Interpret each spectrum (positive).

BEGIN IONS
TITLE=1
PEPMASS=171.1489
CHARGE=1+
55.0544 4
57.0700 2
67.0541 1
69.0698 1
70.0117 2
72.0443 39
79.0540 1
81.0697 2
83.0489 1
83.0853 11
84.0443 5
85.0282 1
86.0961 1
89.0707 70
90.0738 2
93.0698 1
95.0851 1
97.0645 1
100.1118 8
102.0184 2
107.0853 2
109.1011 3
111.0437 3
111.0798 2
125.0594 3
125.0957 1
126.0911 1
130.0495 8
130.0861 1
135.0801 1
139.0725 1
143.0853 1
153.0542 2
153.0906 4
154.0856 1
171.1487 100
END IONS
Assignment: Tentatively 3-Cyclohexyl-1,1-dimethylurea, CN(C)C(=O)NC1CCCCC1 (C9H18N2O, [M+H]+). (p = 0.63). Retention 9.1 min.
Ranked candidates for C9H18N2O [M+H]+: 3-Cyclohexyl-1,1-dimethylurea, CN(C)C(=O)NC1CCCCC1 (0.63) | something else (0.37)
Peaks: 55.0544: C4H7+ | 72.0443: C3H6NO+ (loss of C6H13N) | 83.0853: C6H11+ (loss of C3H8N2O) | 84.0443: C4H6NO+ (loss of C5H13N) | 89.0707: C3H9N2O+ (loss of C6H10) | 100.1118: C6H14N+ (loss of C3H5NO) | 171.1487: C9H19N2O+ (precursor)

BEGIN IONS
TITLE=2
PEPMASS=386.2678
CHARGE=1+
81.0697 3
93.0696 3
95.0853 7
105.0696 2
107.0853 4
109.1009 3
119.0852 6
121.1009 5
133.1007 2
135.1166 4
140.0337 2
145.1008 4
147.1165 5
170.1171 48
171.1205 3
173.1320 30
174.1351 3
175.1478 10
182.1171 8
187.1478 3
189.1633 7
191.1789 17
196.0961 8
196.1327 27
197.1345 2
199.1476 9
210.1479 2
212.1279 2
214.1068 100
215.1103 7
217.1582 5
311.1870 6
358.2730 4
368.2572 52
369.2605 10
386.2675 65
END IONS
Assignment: Likely formula C24H35NO3 ([M+H]+, ion C24H36NO3+). (p = 0.92). Retention 9.1 min.
Peaks: 95.0853: C7H11+ | 119.0852: C9H11+ | 121.1009: C9H13+ | 135.1166: C10H15+ | 147.1165: C11H15+ | 170.1171: C9H16NO2+ | 173.1320: C13H17+ | 175.1478: C13H19+ | 182.1171: C10H16NO2+ | 189.1633: C14H21+ | 191.1789: C14H23+ | 196.0961: C10H14NO3+ | 196.1327: C11H18NO2+ | 199.1476: C15H19+ | 217.1582: C15H21O+ | 358.2730: C23H36NO2+ (loss of CO) | 368.2572: C24H34NO2+ (loss of H2O) | 386.2675: C24H36NO3+ (precursor)

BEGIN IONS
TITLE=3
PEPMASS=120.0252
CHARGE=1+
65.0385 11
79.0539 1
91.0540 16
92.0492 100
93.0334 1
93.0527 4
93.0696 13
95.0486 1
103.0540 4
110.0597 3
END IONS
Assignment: Not annotated. Retention 9.1 min.

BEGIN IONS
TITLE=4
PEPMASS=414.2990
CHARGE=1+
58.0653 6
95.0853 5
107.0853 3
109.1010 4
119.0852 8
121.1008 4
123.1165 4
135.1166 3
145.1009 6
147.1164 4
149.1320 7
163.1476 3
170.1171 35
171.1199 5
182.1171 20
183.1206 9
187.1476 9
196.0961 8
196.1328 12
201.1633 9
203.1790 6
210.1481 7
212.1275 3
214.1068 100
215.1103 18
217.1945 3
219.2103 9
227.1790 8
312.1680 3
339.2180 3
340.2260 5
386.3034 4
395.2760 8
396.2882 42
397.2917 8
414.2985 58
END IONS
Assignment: Likely formula C26H39NO3 ([M+H]+, ion C26H40NO3+). Retention 9.2 min.

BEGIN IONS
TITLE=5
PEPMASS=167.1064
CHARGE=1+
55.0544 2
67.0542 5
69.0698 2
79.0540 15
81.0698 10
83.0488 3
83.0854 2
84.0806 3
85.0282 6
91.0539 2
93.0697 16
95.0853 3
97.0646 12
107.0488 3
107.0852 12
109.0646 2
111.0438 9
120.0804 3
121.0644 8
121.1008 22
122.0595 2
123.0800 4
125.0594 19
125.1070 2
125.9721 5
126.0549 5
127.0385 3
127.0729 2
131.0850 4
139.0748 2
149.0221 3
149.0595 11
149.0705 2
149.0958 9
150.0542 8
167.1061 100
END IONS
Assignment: Precursor loses H2O to 149.0958, C3H6 to 125.0594, CH2O2 to 121.1008, C2H4O2 to 107.0852. Fragments with one fitting formula: 149.0958 C10H13O+, 125.1070 C7H13N2+, 125.0594 C7H9O2+, 123.0800 C8H11O+, 122.0595 C7H8NO+, 121.1008 C9H13+, 121.0644 C8H9O+, 120.0804 C8H10N+, 111.0438 C6H7O2+, 109.0646 C7H9O+, 107.0852 C8H11+, 107.0488 C7H7O+, 97.0646 C6H9O+, 95.0853 C7H11+, 93.0697 C7H9+, 91.0539 C7H7+, 85.0282 C4H5O2+, 83.0854 C6H11+, 83.0488 C5H7O+, 81.0698 C6H9+, 79.0540 C6H7+, 69.0698 C5H9+, 67.0542 C5H7+, 55.0544 C4H7+. Retention 9.2 min.

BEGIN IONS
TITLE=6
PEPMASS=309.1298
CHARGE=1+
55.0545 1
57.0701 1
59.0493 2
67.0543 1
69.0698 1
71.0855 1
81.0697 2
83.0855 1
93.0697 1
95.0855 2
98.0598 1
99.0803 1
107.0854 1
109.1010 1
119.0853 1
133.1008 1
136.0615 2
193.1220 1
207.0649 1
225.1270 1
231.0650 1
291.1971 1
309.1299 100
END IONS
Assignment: Tentative composition C14H22NaO6+. (p = 0.70). Retention 9.2 min.
Peaks: 55.0545: C4H7+ | 57.0701: C4H9+ | 59.0493: C3H7O+ | 67.0543: C5H7+ | 69.0698: C5H9+ | 71.0855: C5H11+ | 81.0697: C6H9+ | 83.0855: C6H11+ | 93.0697: C7H9+ | 95.0855: C7H11+ | 99.0803: C6H11O+ | 107.0854: C8H11+ | 109.1010: C8H13+ | 119.0853: C9H11+ | 133.1008: C10H13+ | 193.1220: C12H17O2+ | 207.0649: C11H11O4+ | 309.1299: C14H22NaO6+ (precursor)

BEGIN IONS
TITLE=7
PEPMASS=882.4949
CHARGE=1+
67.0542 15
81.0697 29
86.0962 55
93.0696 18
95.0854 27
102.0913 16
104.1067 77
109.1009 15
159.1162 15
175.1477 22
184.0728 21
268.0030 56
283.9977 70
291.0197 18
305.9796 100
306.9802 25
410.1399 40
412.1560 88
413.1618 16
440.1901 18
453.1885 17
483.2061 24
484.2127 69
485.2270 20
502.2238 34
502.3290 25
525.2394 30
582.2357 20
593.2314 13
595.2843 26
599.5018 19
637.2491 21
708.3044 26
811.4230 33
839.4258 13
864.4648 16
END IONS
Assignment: Fragments with one fitting formula: 159.1162 C12H15+, 109.1009 C8H13+, 104.1067 C5H14NO+, 102.0913 C5H12NO+, 95.0854 C7H11+, 93.0696 C7H9+, 86.0962 C5H12N+, 81.0697 C6H9+, 67.0542 C5H7+. Possible markers: 104.1067 (choline). Retention 9.2 min.

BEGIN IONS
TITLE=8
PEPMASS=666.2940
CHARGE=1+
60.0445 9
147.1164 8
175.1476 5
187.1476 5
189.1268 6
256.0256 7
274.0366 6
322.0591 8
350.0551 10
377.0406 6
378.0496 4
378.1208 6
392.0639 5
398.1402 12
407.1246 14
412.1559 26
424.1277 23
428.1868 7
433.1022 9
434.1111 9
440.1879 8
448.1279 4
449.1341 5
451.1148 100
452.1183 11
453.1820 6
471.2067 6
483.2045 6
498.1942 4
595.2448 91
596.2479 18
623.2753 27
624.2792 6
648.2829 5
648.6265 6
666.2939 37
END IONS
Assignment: Fragments with one fitting formula: 147.1164 C11H15+, 60.0445 C2H6NO+. Retention 9.2 min.

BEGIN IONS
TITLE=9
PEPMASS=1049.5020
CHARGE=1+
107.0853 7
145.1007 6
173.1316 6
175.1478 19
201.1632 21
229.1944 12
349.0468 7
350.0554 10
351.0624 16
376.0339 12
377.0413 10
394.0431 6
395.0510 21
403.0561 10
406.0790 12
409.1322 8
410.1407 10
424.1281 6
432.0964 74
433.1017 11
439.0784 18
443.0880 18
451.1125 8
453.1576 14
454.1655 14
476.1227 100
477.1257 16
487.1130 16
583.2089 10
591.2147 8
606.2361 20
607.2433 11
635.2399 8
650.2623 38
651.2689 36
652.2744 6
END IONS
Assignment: Fragments with one fitting formula: 173.1316 C13H17+, 145.1007 C11H13+, 107.0853 C8H11+. Retention 9.3 min.

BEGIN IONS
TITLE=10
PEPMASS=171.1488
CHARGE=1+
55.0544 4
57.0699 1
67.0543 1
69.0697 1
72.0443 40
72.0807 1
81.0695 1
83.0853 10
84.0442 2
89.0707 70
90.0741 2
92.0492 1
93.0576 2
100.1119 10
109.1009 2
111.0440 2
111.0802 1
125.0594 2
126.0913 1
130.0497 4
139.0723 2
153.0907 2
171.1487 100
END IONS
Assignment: Tentatively 3-Cyclohexyl-1,1-dimethylurea, CN(C)C(=O)NC1CCCCC1 (C9H18N2O, [M+H]+). (p = 0.65). Retention 9.3 min.
Ranked candidates for C9H18N2O [M+H]+: 3-Cyclohexyl-1,1-dimethylurea, CN(C)C(=O)NC1CCCCC1 (0.65) | something else (0.35)
Peaks: 55.0544: C4H7+ | 72.0443: C3H6NO+ (loss of C6H13N) | 83.0853: C6H11+ (loss of C3H8N2O) | 89.0707: C3H9N2O+ (loss of C6H10) | 100.1119: C6H14N+ (loss of C3H5NO) | 171.1487: C9H19N2O+ (precursor)

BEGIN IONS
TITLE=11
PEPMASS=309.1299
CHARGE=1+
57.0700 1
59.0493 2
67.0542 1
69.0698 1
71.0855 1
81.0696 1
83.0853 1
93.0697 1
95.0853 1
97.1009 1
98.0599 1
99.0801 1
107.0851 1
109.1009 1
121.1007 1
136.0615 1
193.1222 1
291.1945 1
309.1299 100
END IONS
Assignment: Tentative composition C14H22NaO6+. (p = 0.70). Retention 9.4 min.
Peaks: 57.0700: C4H9+ | 59.0493: C3H7O+ | 67.0542: C5H7+ | 69.0698: C5H9+ | 71.0855: C5H11+ | 81.0696: C6H9+ | 83.0853: C6H11+ | 93.0697: C7H9+ | 95.0853: C7H11+ | 97.1009: C7H13+ | 99.0801: C6H11O+ | 107.0851: C8H11+ | 109.1009: C8H13+ | 121.1007: C9H13+ | 193.1222: C12H17O2+ | 309.1299: C14H22NaO6+ (precursor)

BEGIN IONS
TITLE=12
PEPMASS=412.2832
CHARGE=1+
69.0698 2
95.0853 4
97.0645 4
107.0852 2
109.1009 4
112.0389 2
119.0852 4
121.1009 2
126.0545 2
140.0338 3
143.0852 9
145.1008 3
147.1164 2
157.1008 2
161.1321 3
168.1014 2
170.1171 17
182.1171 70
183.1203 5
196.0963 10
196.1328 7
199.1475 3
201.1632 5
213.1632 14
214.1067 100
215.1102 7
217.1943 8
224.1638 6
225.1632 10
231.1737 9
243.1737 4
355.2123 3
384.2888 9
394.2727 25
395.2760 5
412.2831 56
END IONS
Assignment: Composition C26H38NO3+; not identified further. Likely class: Prenol lipids. (p = 0.99). Retention 9.4 min.
Peaks: 109.1009: C8H13+ | 119.0852: C9H11+ | 143.0852: C11H11+ | 170.1171: C9H16NO2+ | 182.1171: C10H16NO2+ | 196.0963: C10H14NO3+ | 196.1328: C11H18NO2+ | 201.1632: C15H21+ | 213.1632: C16H21+ | 217.1943: C16H25+ | 224.1638: C13H22NO2+ | 225.1632: C17H21+ | 231.1737: C16H23O+ | 243.1737: C17H23O+ | 384.2888: C25H38NO2+ (loss of CO) | 394.2727: C26H36NO2+ (loss of H2O) | 412.2831: C26H38NO3+ (precursor)

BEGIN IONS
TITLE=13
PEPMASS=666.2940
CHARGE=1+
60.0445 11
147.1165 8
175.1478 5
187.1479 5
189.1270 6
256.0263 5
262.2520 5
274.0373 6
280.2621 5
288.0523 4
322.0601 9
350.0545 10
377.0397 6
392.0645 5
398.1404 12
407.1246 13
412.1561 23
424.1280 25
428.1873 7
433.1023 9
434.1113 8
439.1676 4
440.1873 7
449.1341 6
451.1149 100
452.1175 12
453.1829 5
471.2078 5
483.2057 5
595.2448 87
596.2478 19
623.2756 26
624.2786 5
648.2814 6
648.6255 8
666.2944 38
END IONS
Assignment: Fragments with one fitting formula: 147.1165 C11H15+, 60.0445 C2H6NO+. Retention 9.4 min.

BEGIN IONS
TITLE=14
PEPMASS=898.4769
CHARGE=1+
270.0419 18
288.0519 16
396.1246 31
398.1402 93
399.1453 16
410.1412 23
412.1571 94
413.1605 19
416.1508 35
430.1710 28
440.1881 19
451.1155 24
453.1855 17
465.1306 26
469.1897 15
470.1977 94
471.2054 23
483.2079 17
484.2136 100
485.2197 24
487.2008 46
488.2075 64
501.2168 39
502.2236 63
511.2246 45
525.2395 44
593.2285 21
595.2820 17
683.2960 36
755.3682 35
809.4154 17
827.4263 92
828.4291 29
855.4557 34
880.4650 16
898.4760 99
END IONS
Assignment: Precursor loses H2O to 880.4650. Retention 9.4 min.

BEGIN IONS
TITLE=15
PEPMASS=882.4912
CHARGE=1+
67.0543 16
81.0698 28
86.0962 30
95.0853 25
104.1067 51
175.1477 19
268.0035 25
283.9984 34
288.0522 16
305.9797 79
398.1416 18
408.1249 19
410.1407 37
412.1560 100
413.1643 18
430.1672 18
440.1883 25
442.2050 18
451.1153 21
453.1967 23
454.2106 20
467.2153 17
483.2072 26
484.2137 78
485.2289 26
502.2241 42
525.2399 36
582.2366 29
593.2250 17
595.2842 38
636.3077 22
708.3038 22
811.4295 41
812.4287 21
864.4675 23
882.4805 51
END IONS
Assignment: Fragments with one fitting formula: 104.1067 C5H14NO+, 95.0853 C7H11+, 86.0962 C5H12N+, 81.0698 C6H9+, 67.0543 C5H7+. Possible markers: 104.1067 (choline), 86.0962 (leucine or isoleucine immonium). Retention 9.4 min.

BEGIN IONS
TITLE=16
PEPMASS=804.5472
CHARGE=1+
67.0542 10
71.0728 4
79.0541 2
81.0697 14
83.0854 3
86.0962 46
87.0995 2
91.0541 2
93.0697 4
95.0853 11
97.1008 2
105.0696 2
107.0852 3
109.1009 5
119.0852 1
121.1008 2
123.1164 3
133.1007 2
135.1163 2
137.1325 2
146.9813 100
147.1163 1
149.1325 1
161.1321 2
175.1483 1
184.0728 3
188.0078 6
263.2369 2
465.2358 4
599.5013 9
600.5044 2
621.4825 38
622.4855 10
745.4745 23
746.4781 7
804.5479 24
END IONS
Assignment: Tentatively the lipid PC 36:4 (C44H80NO8P, [M+Na]+). (p = 0.60). Retention 9.4 min.
Peaks: 67.0542: C5H7+ | 81.0697: C6H9+ | 86.0962: C5H12N+ | 93.0697: C7H9+ | 95.0853: C7H11+ | 109.1009: C8H13+ | 146.9813: C2H5NaO4P+ | 188.0078: C4H8NNaO4P+ | 745.4745: C41H71NaO8P+ (loss of C3H9N) | 804.5479: C44H80NNaO8P+ (precursor)

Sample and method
Instrument: Q Exactive
Study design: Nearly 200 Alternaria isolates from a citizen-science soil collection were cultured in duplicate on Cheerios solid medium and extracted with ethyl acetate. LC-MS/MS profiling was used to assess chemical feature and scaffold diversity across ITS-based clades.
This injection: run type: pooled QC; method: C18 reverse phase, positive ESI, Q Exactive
Study: Chemical and Genetic Fungal Diversity
Keywords: LCMS, ALTERNARIA
